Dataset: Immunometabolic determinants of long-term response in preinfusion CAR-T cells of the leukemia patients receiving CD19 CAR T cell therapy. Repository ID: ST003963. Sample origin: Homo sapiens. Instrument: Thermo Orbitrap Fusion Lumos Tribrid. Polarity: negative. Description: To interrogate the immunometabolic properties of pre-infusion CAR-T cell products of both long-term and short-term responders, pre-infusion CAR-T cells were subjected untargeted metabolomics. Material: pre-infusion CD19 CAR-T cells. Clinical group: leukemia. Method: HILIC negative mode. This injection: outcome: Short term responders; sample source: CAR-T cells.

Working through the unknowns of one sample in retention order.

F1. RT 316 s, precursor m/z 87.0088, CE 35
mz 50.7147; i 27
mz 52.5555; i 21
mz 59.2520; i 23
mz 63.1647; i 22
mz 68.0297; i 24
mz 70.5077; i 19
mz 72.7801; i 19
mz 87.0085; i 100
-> Composition C3H3O3-; not identified further. A better scan would help confirm this. Much of the strong signal is not assigned to this ion.

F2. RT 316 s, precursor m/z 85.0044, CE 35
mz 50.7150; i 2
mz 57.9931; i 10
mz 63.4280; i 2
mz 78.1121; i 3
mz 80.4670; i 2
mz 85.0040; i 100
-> Ion C2HN2O2-, likely [M-H]- of C2H2N2O2; structure open. A better scan would help confirm this.
Peaks:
m/z 57.9931 CNO2-
m/z 85.0040 C2HN2O2- (precursor)

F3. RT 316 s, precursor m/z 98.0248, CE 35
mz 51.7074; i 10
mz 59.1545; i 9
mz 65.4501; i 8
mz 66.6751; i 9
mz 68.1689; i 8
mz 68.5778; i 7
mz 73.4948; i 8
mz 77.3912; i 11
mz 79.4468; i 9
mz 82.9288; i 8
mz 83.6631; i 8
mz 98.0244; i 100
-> Composition C4H4NO2-; not identified further. A better scan would help confirm this.

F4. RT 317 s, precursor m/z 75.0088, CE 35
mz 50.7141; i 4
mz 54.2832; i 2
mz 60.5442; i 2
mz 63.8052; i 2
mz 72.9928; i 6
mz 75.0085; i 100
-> Composition C2H3O3-; not identified further. A better scan would help confirm this.

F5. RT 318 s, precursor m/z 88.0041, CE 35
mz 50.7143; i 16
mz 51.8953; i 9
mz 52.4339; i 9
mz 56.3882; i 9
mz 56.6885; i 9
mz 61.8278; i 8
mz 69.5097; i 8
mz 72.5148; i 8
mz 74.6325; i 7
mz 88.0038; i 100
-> Best ion formula, uncertain: C2H2NO3-. A better scan would help confirm this.

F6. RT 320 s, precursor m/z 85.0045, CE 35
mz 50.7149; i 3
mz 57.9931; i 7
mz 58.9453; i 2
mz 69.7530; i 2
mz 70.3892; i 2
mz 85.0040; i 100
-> Ion C2HN2O2-, likely [M-H]- of C2H2N2O2; structure open.

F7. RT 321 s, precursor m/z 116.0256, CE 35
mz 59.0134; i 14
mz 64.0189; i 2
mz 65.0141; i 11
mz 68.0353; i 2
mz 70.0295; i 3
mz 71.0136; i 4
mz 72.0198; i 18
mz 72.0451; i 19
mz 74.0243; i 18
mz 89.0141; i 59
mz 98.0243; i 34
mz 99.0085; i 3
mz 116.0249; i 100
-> Ion C6H2N3-, likely [M-H]- of C6H3N3; structure open. The spectrum may be mixed.

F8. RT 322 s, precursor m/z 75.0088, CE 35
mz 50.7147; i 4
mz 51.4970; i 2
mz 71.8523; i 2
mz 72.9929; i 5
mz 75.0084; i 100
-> Composition C2H3O3-; not identified further. A better scan would help confirm this.

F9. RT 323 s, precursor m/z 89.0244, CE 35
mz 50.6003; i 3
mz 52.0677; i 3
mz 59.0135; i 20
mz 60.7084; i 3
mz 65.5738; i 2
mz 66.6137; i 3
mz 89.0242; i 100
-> Ion C3H5O3-, likely [M-H]- of C3H6O3; structure open. A better scan would help confirm this.
Ranked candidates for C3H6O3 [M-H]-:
2-methyloxirane-2,3-diol, CC1(O)OC1O (0.24)
Dihydroxyacetone, O=C(CO)CO (0.10)
cyclopropane-1,1,2-triol, OC1CC1(O)O (0.09)
Methoxyacetic acid, COCC(=O)O (0.07)
2-(hydroxymethyl)oxiran-2-ol, OCC1(O)CO1 (0.03)
none of these (0.47)
Peaks:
m/z 59.0135 C2H3O2-
m/z 89.0242 C3H5O3- (precursor)

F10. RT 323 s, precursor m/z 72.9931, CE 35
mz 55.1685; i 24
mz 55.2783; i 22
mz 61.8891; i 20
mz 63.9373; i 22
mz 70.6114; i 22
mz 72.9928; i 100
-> Composition C2HO3-; not identified further. A better scan would help confirm this. The spectrum may be mixed.

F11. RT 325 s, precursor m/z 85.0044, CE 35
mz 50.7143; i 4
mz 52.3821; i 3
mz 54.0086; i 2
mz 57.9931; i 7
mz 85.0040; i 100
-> Composition C2HN2O2-; not identified further. A better scan would help confirm this.

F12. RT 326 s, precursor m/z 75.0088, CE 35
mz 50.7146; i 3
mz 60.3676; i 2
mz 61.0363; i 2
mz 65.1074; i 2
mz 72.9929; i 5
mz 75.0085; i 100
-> Composition C2H3O3-; not identified further. A better scan would help confirm this.

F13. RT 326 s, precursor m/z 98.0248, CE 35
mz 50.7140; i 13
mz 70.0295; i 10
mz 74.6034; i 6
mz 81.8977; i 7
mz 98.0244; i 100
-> Ion C4H4NO2-, likely [M-H]- of C4H5NO2; structure open.

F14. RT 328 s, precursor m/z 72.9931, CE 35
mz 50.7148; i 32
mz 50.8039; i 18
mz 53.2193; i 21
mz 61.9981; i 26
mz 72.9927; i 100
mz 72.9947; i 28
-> Composition C2HO3-; not identified further. A better scan would help confirm this. The spectrum may be mixed.

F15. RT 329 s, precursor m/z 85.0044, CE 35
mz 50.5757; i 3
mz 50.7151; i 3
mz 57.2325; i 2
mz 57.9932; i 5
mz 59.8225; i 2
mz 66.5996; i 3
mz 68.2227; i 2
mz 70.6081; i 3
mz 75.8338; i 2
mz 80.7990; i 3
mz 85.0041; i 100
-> Composition C2HN2O2-; not identified further. A better scan would help confirm this.

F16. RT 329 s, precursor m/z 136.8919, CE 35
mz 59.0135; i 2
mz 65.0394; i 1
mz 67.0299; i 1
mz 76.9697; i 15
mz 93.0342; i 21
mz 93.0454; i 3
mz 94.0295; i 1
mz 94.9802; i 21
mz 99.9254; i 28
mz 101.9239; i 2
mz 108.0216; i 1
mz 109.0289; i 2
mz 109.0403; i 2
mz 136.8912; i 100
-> Formula: undetermined. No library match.

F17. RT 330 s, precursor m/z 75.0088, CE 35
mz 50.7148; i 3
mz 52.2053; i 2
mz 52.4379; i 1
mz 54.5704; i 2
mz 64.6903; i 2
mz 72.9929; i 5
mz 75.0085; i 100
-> Composition C2H3O3-; not identified further. A better scan would help confirm this.

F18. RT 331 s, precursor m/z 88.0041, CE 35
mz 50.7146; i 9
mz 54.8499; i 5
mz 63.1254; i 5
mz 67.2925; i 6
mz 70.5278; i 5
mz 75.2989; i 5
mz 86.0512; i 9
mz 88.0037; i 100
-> Composition C2H2NO3-; not identified further. A better scan would help confirm this.

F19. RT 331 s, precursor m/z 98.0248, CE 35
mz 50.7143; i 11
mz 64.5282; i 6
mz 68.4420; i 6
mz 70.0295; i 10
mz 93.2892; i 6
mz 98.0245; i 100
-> Composition C4H4NO2-; not identified further. A better scan would help confirm this.

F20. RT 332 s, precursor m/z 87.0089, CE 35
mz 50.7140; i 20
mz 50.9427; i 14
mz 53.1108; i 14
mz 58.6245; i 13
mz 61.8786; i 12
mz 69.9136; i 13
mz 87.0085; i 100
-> Composition C3H3O3-; not identified further. A better scan would help confirm this.

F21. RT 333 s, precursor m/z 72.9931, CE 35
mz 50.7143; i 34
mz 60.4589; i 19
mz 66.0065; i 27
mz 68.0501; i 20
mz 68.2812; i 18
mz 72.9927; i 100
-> Composition C2HO3-; not identified further. A better scan would help confirm this. The spectrum may be mixed.

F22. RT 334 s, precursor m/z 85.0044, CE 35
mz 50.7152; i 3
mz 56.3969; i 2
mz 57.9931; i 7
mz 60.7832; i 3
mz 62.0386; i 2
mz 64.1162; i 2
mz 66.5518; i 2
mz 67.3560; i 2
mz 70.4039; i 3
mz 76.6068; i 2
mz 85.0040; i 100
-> Composition C2HN2O2-; not identified further. A better scan would help confirm this.

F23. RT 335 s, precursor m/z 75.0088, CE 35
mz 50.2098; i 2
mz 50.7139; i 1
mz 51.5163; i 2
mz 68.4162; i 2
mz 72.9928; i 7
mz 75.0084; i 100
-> Composition C2H3O3-; not identified further. A better scan would help confirm this.

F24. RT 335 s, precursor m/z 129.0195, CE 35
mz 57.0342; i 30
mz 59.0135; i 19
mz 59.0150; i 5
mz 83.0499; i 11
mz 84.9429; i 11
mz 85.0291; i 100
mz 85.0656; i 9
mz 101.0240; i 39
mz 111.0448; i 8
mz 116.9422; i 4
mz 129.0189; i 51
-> Tentatively Acetylpyruvic acid, CC(=O)CC(=O)C(=O)O (C5H6O4, [M-H]-).
Ranked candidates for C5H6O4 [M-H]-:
Acetylpyruvic acid, CC(=O)CC(=O)C(=O)O (0.52)
2,5-dioxopentanoic acid, O=CCCC(=O)C(=O)O (0.06)
2-methyl-3,4-dioxobutanoic acid, CC(C(=O)O)C(=O)C=O (0.04)
none of these (0.38)
Peaks:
m/z 57.0342 C3H5O-
m/z 59.0135 C2H3O2-
m/z 85.0291 C4H5O2-
m/z 101.0240 C4H5O3-
m/z 129.0189 C5H5O4- (precursor)

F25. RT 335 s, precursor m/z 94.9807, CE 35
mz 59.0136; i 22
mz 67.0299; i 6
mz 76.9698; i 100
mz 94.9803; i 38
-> Likely inorganic or metal-containing ion. The spectrum may be mixed.

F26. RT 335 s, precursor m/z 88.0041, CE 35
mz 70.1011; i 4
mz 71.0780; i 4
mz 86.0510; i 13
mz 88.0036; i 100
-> Best ion formula, uncertain: C2H2NO3-.

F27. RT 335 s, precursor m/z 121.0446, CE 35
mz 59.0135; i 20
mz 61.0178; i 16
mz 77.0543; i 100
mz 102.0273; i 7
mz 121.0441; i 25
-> Neutral losses: CO2 to 77.0543. Formula: undetermined. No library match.

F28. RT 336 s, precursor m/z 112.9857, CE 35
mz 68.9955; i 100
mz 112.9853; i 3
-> [M-H]- of C2HF3O2, probably Trifluoroacetic acid, O=C(O)C(F)(F)F. Likely class: Carboxylic acids and derivatives. A better scan would help confirm this.
Ranked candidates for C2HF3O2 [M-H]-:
Trifluoroacetic acid, O=C(O)C(F)(F)F (0.77)
none of these (0.23)
Peaks:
m/z 68.9955 CF3-
m/z 112.9853 C2F3O2- (precursor)

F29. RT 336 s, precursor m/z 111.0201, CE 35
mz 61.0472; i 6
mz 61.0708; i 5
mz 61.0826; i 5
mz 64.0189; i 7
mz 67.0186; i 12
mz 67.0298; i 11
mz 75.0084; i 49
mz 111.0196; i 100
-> Ion C4H3N2O2-, likely [M-H]- of C4H4N2O2; structure open.
